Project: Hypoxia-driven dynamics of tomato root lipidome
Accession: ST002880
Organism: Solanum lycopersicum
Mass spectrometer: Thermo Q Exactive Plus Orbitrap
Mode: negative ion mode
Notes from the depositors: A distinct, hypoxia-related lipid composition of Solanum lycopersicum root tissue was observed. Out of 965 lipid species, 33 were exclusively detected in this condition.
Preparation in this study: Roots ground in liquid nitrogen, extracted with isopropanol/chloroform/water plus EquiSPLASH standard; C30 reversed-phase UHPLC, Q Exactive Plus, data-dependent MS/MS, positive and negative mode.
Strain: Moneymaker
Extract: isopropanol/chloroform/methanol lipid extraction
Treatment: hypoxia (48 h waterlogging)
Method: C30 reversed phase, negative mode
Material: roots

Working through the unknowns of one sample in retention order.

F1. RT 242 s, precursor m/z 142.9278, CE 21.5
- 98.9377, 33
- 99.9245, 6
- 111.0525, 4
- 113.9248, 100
Likely inorganic or metal-containing ion.

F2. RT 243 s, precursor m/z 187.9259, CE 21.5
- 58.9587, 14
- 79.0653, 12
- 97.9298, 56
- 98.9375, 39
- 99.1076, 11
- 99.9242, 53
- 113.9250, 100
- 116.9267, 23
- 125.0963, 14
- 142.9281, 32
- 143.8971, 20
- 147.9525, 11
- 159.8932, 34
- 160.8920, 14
Likely inorganic or metal-containing ion.

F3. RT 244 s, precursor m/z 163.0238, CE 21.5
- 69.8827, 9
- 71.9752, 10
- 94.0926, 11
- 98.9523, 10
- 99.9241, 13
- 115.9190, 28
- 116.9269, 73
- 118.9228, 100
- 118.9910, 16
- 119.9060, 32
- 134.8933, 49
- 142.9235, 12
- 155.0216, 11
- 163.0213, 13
Likely inorganic or metal-containing ion.

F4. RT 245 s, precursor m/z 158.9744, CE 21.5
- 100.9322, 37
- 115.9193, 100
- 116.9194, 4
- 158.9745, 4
Likely inorganic or metal-containing ion.

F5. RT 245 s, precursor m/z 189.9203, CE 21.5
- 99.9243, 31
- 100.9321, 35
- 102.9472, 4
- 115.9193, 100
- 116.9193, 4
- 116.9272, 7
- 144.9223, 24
Likely inorganic or metal-containing ion.

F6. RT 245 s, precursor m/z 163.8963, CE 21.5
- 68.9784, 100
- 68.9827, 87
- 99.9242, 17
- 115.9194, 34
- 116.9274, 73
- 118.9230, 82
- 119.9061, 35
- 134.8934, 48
Likely inorganic or metal-containing ion.

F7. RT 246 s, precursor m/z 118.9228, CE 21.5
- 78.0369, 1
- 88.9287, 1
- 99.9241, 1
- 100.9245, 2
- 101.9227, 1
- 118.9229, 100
Likely inorganic or metal-containing ion.

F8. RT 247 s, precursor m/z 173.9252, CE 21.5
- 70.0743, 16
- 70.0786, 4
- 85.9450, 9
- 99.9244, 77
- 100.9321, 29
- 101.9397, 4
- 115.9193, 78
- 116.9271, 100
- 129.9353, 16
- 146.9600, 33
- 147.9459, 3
Likely inorganic or metal-containing ion.

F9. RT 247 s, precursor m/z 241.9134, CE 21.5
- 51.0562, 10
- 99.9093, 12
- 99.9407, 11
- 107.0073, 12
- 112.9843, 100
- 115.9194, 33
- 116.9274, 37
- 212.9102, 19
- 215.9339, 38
Likely inorganic or metal-containing ion.

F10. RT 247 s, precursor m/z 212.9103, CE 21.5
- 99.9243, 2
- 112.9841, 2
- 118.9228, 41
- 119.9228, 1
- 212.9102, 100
Likely inorganic or metal-containing ion.

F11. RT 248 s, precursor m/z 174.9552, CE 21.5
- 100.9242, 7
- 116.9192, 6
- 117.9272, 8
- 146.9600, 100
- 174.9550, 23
Likely inorganic or metal-containing ion.

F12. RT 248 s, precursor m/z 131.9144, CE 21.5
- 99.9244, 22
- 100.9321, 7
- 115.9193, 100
Likely inorganic or metal-containing ion. A better scan would help confirm this.

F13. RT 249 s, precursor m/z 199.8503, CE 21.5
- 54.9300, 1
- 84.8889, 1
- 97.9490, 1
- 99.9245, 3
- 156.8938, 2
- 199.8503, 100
Likely inorganic or metal-containing ion.

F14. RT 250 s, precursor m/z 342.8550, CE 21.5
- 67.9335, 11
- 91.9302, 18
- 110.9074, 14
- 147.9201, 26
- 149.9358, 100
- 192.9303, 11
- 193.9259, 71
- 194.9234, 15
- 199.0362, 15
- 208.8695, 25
Likely inorganic or metal-containing ion.

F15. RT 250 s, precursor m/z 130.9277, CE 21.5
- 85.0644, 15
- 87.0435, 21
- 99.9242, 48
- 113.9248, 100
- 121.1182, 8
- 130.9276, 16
Likely inorganic or metal-containing ion.

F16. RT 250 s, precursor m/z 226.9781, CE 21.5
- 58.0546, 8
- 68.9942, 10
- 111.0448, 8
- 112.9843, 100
Likely inorganic or metal-containing ion. A better scan would help confirm this.
